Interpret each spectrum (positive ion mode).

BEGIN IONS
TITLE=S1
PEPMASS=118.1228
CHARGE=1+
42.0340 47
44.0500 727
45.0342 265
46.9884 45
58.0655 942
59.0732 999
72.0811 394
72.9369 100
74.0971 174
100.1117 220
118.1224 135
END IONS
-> [M+H]+ of C6H15NO, probably N,N-Diethylethanolamine, CCN(CC)CCO.
Annotated peaks: 42.0340 C2H4N+ (loss of C4H12O) | 44.0500 C2H6N+ (loss of C4H10O) | 45.0342 C2H5O+ (loss of C4H11N) | 58.0655 C3H8N+ (loss of C3H8O) | 72.0811 C4H10N+ (loss of C2H6O) | 74.0971 C4H12N+ (loss of C2H4O) | 100.1117 C6H14N+ (loss of H2O) | 118.1224 C6H16NO+ precursor
Structure candidates for C6H15NO [M+H]+, most likely first: N,N-Diethylethanolamine, CCN(CC)CCO: 80% | something else: 20%

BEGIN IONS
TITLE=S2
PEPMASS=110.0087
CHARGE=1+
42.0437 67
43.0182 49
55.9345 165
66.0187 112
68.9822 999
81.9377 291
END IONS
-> Likely inorganic or metal-containing ion.

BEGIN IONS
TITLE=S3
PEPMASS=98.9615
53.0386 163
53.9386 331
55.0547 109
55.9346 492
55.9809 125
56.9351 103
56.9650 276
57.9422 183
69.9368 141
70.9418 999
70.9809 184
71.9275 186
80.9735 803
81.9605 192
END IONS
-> Likely inorganic or metal-containing ion.

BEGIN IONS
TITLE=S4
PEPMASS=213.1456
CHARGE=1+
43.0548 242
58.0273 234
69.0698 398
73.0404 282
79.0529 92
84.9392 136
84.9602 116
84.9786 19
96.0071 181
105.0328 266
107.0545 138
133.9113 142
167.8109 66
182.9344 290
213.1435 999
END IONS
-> Fragments with one fitting formula: 43.0548 C3H7+. No confident formula. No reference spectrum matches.

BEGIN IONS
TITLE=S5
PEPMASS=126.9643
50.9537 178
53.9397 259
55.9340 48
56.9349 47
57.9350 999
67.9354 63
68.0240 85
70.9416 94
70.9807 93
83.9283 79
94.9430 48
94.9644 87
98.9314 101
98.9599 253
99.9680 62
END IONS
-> Likely inorganic or metal-containing ion.

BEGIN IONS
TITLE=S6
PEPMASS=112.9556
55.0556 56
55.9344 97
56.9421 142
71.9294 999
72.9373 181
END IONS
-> Likely inorganic or metal-containing ion.

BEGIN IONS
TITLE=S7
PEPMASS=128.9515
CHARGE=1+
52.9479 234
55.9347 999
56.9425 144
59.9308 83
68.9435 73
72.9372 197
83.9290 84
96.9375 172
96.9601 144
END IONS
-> Likely inorganic or metal-containing ion.

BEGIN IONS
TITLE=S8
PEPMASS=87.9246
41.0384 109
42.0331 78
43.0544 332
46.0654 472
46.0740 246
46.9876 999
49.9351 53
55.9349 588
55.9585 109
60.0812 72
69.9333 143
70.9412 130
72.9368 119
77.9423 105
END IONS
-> No confident formula. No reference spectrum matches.

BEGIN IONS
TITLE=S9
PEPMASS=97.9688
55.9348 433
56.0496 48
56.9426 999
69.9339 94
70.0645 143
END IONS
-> Likely inorganic or metal-containing ion.

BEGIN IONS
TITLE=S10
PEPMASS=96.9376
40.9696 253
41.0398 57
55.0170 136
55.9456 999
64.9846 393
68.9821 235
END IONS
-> Likely inorganic or metal-containing ion.

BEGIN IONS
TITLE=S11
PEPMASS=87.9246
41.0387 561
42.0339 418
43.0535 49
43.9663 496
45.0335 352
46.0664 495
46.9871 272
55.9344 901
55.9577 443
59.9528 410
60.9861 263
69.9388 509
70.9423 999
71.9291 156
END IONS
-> Likely inorganic or metal-containing ion.

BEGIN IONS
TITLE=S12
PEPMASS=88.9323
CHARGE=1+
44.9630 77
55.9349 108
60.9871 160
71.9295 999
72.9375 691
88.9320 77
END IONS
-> Likely inorganic or metal-containing ion.

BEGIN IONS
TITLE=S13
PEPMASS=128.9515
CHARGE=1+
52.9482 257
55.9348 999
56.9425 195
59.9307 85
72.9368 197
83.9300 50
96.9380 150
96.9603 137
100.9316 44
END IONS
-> Likely inorganic or metal-containing ion.

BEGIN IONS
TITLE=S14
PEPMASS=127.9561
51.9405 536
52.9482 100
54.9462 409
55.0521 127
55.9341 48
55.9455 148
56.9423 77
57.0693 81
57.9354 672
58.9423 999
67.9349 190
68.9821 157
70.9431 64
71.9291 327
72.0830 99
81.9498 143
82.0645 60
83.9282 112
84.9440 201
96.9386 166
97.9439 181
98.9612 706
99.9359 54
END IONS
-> Likely inorganic or metal-containing ion.

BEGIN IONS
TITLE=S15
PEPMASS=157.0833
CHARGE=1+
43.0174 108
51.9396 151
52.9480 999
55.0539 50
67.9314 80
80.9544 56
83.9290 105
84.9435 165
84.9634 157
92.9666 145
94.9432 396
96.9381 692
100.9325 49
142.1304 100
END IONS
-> Likely inorganic or metal-containing ion.

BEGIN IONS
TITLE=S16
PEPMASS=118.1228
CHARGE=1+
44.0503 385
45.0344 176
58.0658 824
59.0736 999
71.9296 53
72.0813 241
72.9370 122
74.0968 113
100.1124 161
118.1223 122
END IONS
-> [M+H]+ of C6H15NO, probably N,N-Diethylethanolamine, CCN(CC)CCO.
Annotated peaks: 44.0503 C2H6N+ (loss of C4H10O) | 45.0344 C2H5O+ (loss of C4H11N) | 58.0658 C3H8N+ (loss of C3H8O) | 72.0813 C4H10N+ (loss of C2H6O) | 74.0968 C4H12N+ (loss of C2H4O) | 100.1124 C6H14N+ (loss of H2O) | 118.1223 C6H16NO+ precursor
Structure candidates for C6H15NO [M+H]+, most likely first: N,N-Diethylethanolamine, CCN(CC)CCO: 80% | something else: 20%

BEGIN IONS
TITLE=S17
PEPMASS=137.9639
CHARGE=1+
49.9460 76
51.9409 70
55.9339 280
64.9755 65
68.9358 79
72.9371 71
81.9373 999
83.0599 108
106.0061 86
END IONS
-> Likely inorganic or metal-containing ion.

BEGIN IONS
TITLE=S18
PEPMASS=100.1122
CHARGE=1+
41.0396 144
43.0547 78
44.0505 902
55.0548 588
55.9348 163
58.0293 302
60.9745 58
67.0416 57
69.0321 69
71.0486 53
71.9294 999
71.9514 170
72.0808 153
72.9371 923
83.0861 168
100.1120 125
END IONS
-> Likely formula C6H13N ([M+H]+, ion C6H14N+).

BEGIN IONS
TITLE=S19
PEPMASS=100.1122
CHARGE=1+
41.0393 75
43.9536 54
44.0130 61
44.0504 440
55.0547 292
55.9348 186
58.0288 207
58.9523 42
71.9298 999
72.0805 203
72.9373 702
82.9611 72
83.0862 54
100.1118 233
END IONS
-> Likely formula C6H13N ([M+H]+, ion C6H14N+). Much of the strong signal is not assigned to this ion.

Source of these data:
Organism or sample type: Homo sapiens
Acquired on: 6545 Q-TOF LC/MS
Data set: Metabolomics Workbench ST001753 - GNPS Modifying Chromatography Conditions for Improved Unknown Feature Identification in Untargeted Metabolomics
Tags: GNPS
